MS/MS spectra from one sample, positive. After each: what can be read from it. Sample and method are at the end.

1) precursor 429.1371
69.0338:1
85.0284:2 C4H5O2+
86.0968:1
97.0284:3 C5H5O2+
103.0391:1 C4H7O3+
115.0392:3 C5H7O3+
140.0684:1
175.0602:1
185.0427:3 C6H10NaO5+
205.0472:10 C9H10NaO4+
206.0517:1
266.0764:2 C11H15NaO6+•
267.0836:20 C11H16NaO6+
268.0869:2
395.6917:1
400.3154:1
429.1372:100 precursor
-> [M+Na]+ of C17H26O11; a weak lead is COc1cc(C(O)C(O)CO)cc(OC)c1OC1OC(CO)C(O)C(O)C1O or something close to it. Likely class: Organooxygen compounds. Confidence 0.69. Eluted at 21 s.
Chance of each structure for C17H26O11 [M+Na]+: 69% COc1cc(C(O)C(O)CO)cc(OC)c1OC1OC(CO)C(O)C(O)C1O | 31% none of these

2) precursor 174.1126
55.9349:10
56.9653:13
69.0339:17 C4H5O+
72.0811:24 C4H10N+
73.0525:15
84.0445:15 C4H6NO+
85.0285:45 C4H5O2+
86.0602:10 C4H8NO+
87.0441:15 C4H7O2+
94.0652:10 C6H8N+
96.0808:26 C6H10N+
97.0285:20 C5H5O2+
98.0601:11 C5H8NO+
105.9349:12
114.0914:9 C6H12NO+
115.0391:22 C5H7O3+
116.0707:22 C5H10NO2+
123.9455:14
127.0390:15
128.0707:13 C6H10NO2+
128.1071:100 C7H14NO+
128.9509:31
129.1106:9
146.1177:12 C7H16NO2+
146.9614:22
156.0656:23
156.1019:10 C8H14NO2+
174.1125:22 precursor
-> Likely formula C8H15NO3 ([M+H]+, ion C8H16NO3+). Confidence 0.75. Eluted at 20 s.

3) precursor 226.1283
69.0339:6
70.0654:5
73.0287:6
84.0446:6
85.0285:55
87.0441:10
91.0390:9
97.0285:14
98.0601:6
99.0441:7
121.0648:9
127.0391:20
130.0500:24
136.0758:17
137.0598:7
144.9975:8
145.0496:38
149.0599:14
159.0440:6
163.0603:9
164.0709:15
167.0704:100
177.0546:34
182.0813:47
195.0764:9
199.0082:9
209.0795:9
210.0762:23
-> Composition C8H20NO6+; not identified further. Some main peaks are unassigned, so the spectrum may be mixed. Eluted at 22 s.

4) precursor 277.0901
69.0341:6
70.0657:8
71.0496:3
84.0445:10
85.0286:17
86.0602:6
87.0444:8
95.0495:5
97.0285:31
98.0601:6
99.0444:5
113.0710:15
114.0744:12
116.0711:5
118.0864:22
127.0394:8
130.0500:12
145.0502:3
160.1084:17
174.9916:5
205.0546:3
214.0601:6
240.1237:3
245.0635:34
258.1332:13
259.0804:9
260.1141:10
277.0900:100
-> Precursor loses H2O to 259.0804, CH4O to 245.0635. Fragments with one fitting formula: 130.0500 C5H8NO3+, 118.0864 C5H12NO2+, 116.0711 C5H10NO2+, 113.0710 C5H9N2O+, 87.0444 C4H7O2+, 86.0602 C4H8NO+, 85.0286 C4H5O2+, 84.0445 C4H6NO+, 71.0496 C4H7O+, 70.0657 C4H8N+, 69.0341 C4H5O+. Formula: undetermined. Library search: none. Eluted at 20 s.

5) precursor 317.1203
56.9653:1
95.0490:1
99.0438:2
104.1071:1
105.0335:8 C7H5O+
106.0369:4
118.0861:1
126.0547:1
137.0592:1
149.0600:34 C9H9O2+
150.0634:34
151.0651:5
163.0391:1
173.0118:1
191.0211:1
203.0526:52 C6H12NaO6+
204.0561:4
205.0385:1
289.0215:1
289.2621:1
317.1205:100 precursor
-> Likely formula C12H22O8 ([M+Na]+, ion C12H22NaO8+). Confidence 0.86. Eluted at 25 s.

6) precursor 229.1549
58.0656:1 C3H8N+
60.0812:4 C3H10N+ protonated trimethylamine
70.0655:7 C4H8N+ pyrrolinium (proline/pyrrolidine immonium)
86.0602:1 C4H8NO+
98.0601:1 C5H8NO+
114.0551:1 C5H8NO2+
124.0759:2 C7H10NO+
126.0551:1
126.0913:1
142.0864:15 C7H12NO2+
143.0900:1
166.0495:1
168.0739:1
170.0813:1 C8H12NO3+
184.0605:2
194.0813:1
212.1280:1 C11H18NO3+
229.1549:100 precursor
-> Likely Tmap, CC(C(=O)N1CCCC1C(=O)[O-])[N+](C)(C)C (C11H21N2O3, [M]+). Confidence 0.78. Eluted at 23 s.
Chance of each structure for C11H20N2O3 [M]+: 78% Tmap, CC(C(=O)N1CCCC1C(=O)[O-])[N+](C)(C)C | 22% none of these

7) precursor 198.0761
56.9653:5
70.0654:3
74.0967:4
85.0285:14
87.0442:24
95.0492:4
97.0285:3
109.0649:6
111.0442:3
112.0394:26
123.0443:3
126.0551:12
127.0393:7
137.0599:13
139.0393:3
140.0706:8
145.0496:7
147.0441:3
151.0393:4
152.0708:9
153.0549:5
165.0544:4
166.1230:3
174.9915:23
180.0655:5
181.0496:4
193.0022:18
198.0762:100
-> Likely calcium adduct ion: CaC3H16N3O4+. Confidence 0.56. Eluted at 22 s.

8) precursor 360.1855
57.0341:3
69.0337:14 C4H5O+
85.0285:100 C4H5O2+
86.0319:2
97.0285:32 C5H5O2+
99.0440:6 C5H7O2+
105.0336:24 C7H5O+
109.0283:2
115.0389:3
118.0859:2
123.0440:7 C7H7O2+
127.0390:95 C6H7O3+
128.0423:7
129.0183:8 C5H5O4+
137.0598:3
145.0497:64 C6H9O4+
146.0531:3
149.0598:6 C9H9O2+
163.0392:2
163.0603:7 C6H11O5+
163.0753:53 C10H11O2+
164.0789:8
181.0495:3
185.0813:3
191.0340:5 C10H7O4+
203.0525:8
209.0448:6
329.0839:7
-> Likely formula C13H26O10 ([M+NH4]+, ion C13H30NO10+). This scan alone may not settle the call. Confidence 0.73. Eluted at 23 s.

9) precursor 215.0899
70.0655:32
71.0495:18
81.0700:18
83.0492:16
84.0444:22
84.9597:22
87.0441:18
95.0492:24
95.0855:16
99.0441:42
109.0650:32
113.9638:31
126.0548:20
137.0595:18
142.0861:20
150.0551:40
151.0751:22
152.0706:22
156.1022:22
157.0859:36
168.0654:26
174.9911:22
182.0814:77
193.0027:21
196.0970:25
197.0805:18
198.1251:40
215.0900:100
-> Precursor loses H2O to 197.0805, CH2O2 + H2O to 151.0751. Fragments with one fitting formula: 95.0855 C7H11+, 87.0441 C4H7O2+, 84.0444 C4H6NO+, 81.0700 C6H9+, 70.0655 C4H8N+. Formula: undetermined. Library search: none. Eluted at 24 s.

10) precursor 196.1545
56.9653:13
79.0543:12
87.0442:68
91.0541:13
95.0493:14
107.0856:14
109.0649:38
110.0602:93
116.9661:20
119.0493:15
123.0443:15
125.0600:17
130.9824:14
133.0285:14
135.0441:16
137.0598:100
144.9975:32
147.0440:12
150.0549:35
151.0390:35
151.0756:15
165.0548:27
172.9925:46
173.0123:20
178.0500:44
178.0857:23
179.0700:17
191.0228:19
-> Composition C8H22NO4+; not identified further. This scan alone may not settle the call. Some main peaks are unassigned, so the spectrum may be mixed. Eluted at 25 s.

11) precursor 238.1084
58.0656:26 C3H8N+
59.0496:42 C3H7O+
67.0547:10 C5H7+
69.0339:11 C4H5O+
70.0655:10 C4H8N+
81.0700:11 C6H9+
84.0811:25 C5H10N+
85.0286:12 C4H5O2+
86.0602:22 C4H8NO+
87.0442:91 C4H7O2+
91.0543:10 C7H7+
95.0492:12 C6H7O+
97.0284:11 C5H5O2+
99.0440:13 C5H7O2+
105.0336:100 C7H5O+
108.0808:22 C7H10N+
109.0647:20 C7H9O+
110.0602:20 C6H8NO+
128.1068:20
137.0597:12 C8H9O2+
154.0864:18 C8H12NO2+
163.0756:85 C10H11O2+
176.1070:14 C11H14NO+
194.1187:24 C11H16NO2+
196.0971:24 C10H14NO3+
208.0598:10 C10H10NO4+
222.0757:23 C11H12NO4+
222.1122:13
-> Likely formula C12H15NO4 ([M+H]+, ion C12H16NO4+). This scan alone may not settle the call. Confidence 0.77. Eluted at 23 s.

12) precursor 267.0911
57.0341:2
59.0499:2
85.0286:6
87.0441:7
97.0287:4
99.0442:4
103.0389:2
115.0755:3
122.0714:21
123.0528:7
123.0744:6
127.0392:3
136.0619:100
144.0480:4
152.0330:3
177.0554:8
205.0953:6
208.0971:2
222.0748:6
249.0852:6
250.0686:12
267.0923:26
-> Fragments with one fitting formula: 87.0441 C4H7O2+, 85.0286 C4H5O2+. Formula: undetermined. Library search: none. Eluted at 24 s.

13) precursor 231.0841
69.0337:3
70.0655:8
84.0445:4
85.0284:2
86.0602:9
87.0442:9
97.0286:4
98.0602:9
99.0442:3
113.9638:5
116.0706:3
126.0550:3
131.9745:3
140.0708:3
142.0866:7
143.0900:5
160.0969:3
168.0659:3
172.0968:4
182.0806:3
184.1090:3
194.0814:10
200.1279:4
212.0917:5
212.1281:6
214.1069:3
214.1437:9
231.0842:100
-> Fragments with one fitting formula: 87.0442 C4H7O2+, 86.0602 C4H8NO+, 84.0445 C4H6NO+, 70.0655 C4H8N+. Formula: undetermined. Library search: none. Eluted at 21 s.

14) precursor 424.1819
85.0286:7 C4H5O2+
121.0649:4 C8H9O+
123.0438:3
137.0599:4 C8H9O2+
145.0495:3
149.0598:13 C9H9O2+
155.0705:5 C8H11O3+
159.0447:4 C10H7O2+
165.0549:3
167.0704:100 C9H11O3+
168.0739:9
177.0548:64 C10H9O3+
178.0583:6
191.0704:3
197.0808:3
209.0810:60 C11H13O4+
210.0843:6
227.0917:96 C11H15O5+
228.0949:11
-> [M+NH4]+ of C17H26O11; a weak lead is COc1cc(C(O)C(CO)OC2OC(CO)C(O)C(O)C2O)cc(OC)c1O or something close to it. Confidence 0.51. Eluted at 21 s.
Chance of each structure for C17H26O11 [M+NH4]+: 15% COc1cc(C(O)C(O)CO)cc(OC)c1OC1OC(CO)C(O)C(O)C1O | 13% COc1cc(C(O)C(CO)OC2OC(CO)C(O)C(O)C2O)cc(OC)c1O | 12% COc1cc(C(OC2OC(CO)C(O)C(O)C2O)C(O)CO)cc(OC)c1O | 3% COc1cc(C(O)C(O)COC2OC(CO)C(O)C(O)C2O)cc(OC)c1O | 57% none of these

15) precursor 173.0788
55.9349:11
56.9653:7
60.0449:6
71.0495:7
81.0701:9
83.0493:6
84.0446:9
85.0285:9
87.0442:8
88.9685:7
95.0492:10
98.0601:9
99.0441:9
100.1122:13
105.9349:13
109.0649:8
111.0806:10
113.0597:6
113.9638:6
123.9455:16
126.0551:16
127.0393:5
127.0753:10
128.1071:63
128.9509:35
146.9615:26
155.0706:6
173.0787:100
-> Best ion formula, uncertain: C6H14NaO4+. This scan alone may not settle the call. Some main peaks are unassigned, so the spectrum may be mixed. Eluted at 25 s.

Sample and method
Organism: Homo sapiens
MS platform: Q Exactive
Run details: extract: ethanol-water (9:1); time: day 0; material: arm skin swab; method: C18 reverse phase, positive ESI, Q Exactive
